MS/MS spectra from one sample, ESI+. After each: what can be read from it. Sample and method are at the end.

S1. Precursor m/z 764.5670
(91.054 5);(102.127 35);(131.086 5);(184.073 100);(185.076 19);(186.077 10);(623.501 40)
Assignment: Fragments with one fitting formula: 102.127 C6H16N+, 91.054 C7H7+. Formula: undetermined. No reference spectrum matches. RT 76.1 min.

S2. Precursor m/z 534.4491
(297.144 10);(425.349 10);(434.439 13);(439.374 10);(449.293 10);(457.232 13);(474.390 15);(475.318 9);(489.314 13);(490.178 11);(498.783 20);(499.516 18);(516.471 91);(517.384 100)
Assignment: Tentative composition C33H60NO4+. This scan alone may not settle the call. Some main peaks are unassigned, so the spectrum may be mixed. RT 76.0 min.

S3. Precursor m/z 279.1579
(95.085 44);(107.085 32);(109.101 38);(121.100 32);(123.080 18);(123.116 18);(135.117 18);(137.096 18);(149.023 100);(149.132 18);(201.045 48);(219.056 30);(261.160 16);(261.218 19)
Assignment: Likely formula C16H22O4 ([M+H]+, ion C16H23O4+). Likely class: Benzene and substituted derivatives. Confidence 0.95. RT 76.0 min.
Possible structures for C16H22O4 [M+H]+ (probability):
Dibutyl phthalate, CCCCOC(=O)c1ccccc1C(=O)OCCCC 0.30
Diisobutyl phthalate, CC(C)COC(=O)c1ccccc1C(=O)OCC(C)C 0.07
something else 0.63
Peak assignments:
m/z 95.085 C7H11+ loss of C9H12O4
m/z 107.085 C8H11+ loss of C8H12O4
m/z 109.101 C8H13+ loss of C8H10O4
m/z 121.100 C9H13+ loss of C7H10O4
m/z 123.080 C8H11O+ loss of C8H12O3
m/z 123.116 C9H15+ loss of C7H8O4
m/z 135.117 C10H15+ loss of C6H8O4
m/z 137.096 C9H13O+ loss of C7H10O3
m/z 149.023 C8H5O3+ loss of C8H18O
m/z 149.132 C11H17+ loss of C5H6O4

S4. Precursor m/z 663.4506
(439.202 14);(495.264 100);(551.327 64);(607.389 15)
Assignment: [M+H]+ of C42H63O4P, probably Tris(2,4-di-tert-butylphenyl)phosphate, CC(C)(C)c1ccc(OP(=O)(Oc2ccc(C(C)(C)C)cc2C(C)(C)C)Oc2ccc(C(C)(C)C)cc2C(C)(C)C)c(C(C)(C)C)c1. Confidence 0.80. RT 76.2 min.
Possible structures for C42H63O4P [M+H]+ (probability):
Tris(2,4-di-tert-butylphenyl)phosphate, CC(C)(C)c1ccc(OP(=O)(Oc2ccc(C(C)(C)C)cc2C(C)(C)C)Oc2ccc(C(C)(C)C)cc2C(C)(C)C)c(C(C)(C)C)c1 0.80
tris(3,5-ditert-butylphenyl) phosphate, CC(C)(C)c1cc(OP(=O)(Oc2cc(C(C)(C)C)cc(C(C)(C)C)c2)Oc2cc(C(C)(C)C)cc(C(C)(C)C)c2)cc(C(C)(C)C)c1 0.04
something else 0.16
Peak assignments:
m/z 439.202 C26H32O4P+
m/z 495.264 C30H40O4P+ loss of C12H24
m/z 551.327 C34H48O4P+ loss of C8H16
m/z 607.389 C38H56O4P+ loss of C4H8

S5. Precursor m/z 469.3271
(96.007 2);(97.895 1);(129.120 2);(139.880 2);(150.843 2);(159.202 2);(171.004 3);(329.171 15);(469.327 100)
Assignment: Tentative composition C28H46NaO4+. Confidence 0.82. RT 76.3 min.
Possible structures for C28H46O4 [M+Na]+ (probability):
bis(2-propylheptyl) benzene-1,2-dicarboxylate, CCCCCC(CCC)COC(=O)c1ccccc1C(=O)OCC(CCC)CCCCC 0.17
Didecyl phthalate, CCCCCCCCCCOC(=O)c1ccccc1C(=O)OCCCCCCCCCC 0.08
bis(3,7-dimethyloctyl) benzene-1,2-dicarboxylate, CC(C)CCCC(C)CCOC(=O)c1ccccc1C(=O)OCCC(C)CCCC(C)C 0.05
didecan-2-yl benzene-1,2-dicarboxylate, CCCCCCCCC(C)OC(=O)c1ccccc1C(=O)OC(C)CCCCCCCC 0.03
something else 0.67
Peak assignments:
m/z 329.171 C18H26NaO4+ loss of C10H20
m/z 469.327 C28H46NaO4+ precursor

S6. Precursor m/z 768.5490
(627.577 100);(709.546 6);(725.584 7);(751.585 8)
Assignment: Tentative composition C43H79NO8P+. This scan alone may not settle the call. RT 76.3 min.

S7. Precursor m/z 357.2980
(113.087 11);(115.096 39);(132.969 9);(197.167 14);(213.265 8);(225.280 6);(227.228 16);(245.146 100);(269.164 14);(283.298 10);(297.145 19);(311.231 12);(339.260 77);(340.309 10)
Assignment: Tentative composition C21H41O4+. This scan alone may not settle the call. Some main peaks are unassigned, so the spectrum may be mixed. RT 76.2 min.

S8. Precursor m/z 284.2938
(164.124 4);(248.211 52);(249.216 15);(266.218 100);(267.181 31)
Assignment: Tentative composition C18H38NO+. Some main peaks are unassigned, so the spectrum may be mixed. RT 76.4 min.

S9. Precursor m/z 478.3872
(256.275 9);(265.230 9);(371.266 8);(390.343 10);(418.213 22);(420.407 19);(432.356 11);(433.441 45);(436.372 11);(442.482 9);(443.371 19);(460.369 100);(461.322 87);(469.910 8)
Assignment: Tentative composition C29H52NO4+. This scan alone may not settle the call. Some main peaks are unassigned, so the spectrum may be mixed. RT 76.4 min.

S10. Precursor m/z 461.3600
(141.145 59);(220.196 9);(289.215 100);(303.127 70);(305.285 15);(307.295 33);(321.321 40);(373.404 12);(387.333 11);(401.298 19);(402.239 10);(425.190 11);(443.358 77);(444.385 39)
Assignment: Tentative composition C29H49O4+. Some main peaks are unassigned, so the spectrum may be mixed. RT 76.1 min.

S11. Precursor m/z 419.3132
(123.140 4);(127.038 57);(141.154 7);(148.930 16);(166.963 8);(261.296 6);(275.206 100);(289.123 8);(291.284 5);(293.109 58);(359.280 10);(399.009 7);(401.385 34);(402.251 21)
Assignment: Composition C26H43O4+; not identified further. This scan alone may not settle the call. Some main peaks are unassigned, so the spectrum may be mixed. RT 76.0 min.

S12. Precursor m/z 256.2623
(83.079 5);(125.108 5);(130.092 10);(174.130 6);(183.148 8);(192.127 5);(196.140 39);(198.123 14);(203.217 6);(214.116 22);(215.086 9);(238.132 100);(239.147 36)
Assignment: Tentative composition C16H34NO+. RT 76.6 min.

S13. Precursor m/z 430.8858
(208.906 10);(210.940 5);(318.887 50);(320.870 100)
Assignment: Reads as inorganic or metal-containing ion. Confidence 0.80. RT 76.1 min.

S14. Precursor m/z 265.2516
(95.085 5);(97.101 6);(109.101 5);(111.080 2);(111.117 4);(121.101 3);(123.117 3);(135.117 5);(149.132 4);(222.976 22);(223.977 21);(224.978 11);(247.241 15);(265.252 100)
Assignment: Composition C18H33O+; not identified further. RT 76.5 min.

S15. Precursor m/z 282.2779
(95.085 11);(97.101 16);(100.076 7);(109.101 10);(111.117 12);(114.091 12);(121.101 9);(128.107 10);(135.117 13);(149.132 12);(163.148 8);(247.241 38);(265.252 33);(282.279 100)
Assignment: A weak lead: FA 18:1 amide, C18H35NO, [M+H]+. Confidence 0.53. RT 76.2 min.
Peak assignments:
m/z 95.085 C7H11+ loss of C11H25NO
m/z 97.101 C7H13+ loss of C11H23NO
m/z 100.076 C5H10NO+ loss of C13H26
m/z 109.101 C8H13+ loss of C10H23NO
m/z 111.117 C8H15+ loss of C10H21NO
m/z 114.091 C6H12NO+ loss of C12H24
m/z 121.101 C9H13+ loss of C9H23NO
m/z 128.107 C7H14NO+ loss of C11H22
m/z 135.117 C10H15+ loss of C8H21NO
m/z 149.132 C11H17+ loss of C7H19NO
m/z 247.241 C18H31+ loss of H2O + NH3
m/z 265.252 C18H33O+ loss of NH3
m/z 282.279 C18H36NO+ precursor

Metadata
Organism or sample type: Mus musculus
Mass spectrometer: LTQ Orbitrap Velos
Sample: extract: MPLEx chloroform/methanol, lipid phase; treatment: wild-type West Nile virus; material: brain cortex; time: 6 days; strain: C57BL/6J; method: LC-MS/MS lipidomics, positive mode, C18 150 mm
Data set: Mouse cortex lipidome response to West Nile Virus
